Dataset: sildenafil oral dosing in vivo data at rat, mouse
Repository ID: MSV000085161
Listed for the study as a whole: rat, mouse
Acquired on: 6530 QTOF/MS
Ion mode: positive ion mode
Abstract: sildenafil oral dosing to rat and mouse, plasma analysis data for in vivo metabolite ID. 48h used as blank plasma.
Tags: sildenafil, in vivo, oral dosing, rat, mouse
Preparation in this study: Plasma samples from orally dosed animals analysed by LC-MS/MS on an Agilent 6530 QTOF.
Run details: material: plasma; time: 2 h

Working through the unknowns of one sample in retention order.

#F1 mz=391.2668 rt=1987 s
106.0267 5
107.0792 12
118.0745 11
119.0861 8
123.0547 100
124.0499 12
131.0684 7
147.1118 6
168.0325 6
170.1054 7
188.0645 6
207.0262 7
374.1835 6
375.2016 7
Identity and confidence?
Fragments with one fitting formula: 124.0499 C5H6N3O+, 119.0861 C9H11+. No formula scored well. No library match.

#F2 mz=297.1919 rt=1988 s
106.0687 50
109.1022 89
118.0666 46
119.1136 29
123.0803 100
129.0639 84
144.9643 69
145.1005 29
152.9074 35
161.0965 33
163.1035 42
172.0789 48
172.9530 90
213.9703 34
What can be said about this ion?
Fragments with one fitting formula: 145.1005 C11H13+. No formula scored well. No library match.

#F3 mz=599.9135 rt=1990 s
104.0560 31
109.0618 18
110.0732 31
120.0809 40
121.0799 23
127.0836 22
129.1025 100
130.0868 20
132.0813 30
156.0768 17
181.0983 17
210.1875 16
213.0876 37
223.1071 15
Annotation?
Fragments with one fitting formula: 132.0813 C9H10N+, 130.0868 C6H12NO2+, 120.0809 C8H10N+. Commonly read as 120.0809 (phenylalanine immonium), though other structures fit. No formula scored well. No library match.

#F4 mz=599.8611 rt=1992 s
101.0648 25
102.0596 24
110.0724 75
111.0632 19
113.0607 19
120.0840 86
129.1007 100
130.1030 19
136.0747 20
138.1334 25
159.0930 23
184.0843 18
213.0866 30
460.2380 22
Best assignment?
Fragments with one fitting formula: 113.0607 C6H9O2+. No formula scored well. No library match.

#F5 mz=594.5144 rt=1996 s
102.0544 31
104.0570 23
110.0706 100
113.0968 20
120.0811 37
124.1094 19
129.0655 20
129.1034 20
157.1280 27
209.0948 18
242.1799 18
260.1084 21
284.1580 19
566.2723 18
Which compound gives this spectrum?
Fragments with one fitting formula: 129.1034 C6H13N2O+, 129.0655 C5H9N2O2+, 120.0811 C8H10N+, 113.0968 C7H13O+, 110.0706 C5H8N3+, 102.0544 C4H8NO2+. Commonly read as 120.0811 (phenylalanine immonium), 110.0706 (histidine immonium), though other structures fit. No formula scored well. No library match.

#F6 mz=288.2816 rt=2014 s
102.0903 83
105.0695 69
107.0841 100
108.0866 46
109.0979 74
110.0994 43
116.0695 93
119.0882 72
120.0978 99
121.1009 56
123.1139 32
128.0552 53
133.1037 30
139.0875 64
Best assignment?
No formula scored well. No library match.

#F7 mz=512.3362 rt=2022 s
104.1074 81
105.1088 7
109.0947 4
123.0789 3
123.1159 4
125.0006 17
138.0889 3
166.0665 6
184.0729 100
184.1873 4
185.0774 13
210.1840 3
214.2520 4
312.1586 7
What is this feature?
Tentatively the lipid LPC 16:0;O (C24H50NO8P, [M+H]+). Estimated probability 0.93.
Peaks: 104.1074 C5H14NO+ | 125.0006 C2H6O4P+ | 184.0729 C5H15NO4P+ | 312.1586 C12H27NO6P+

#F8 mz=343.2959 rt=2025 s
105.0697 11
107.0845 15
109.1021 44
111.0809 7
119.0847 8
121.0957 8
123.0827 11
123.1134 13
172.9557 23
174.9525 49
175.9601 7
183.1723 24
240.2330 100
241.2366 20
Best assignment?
Ion formula probably C19H39N2O3+.
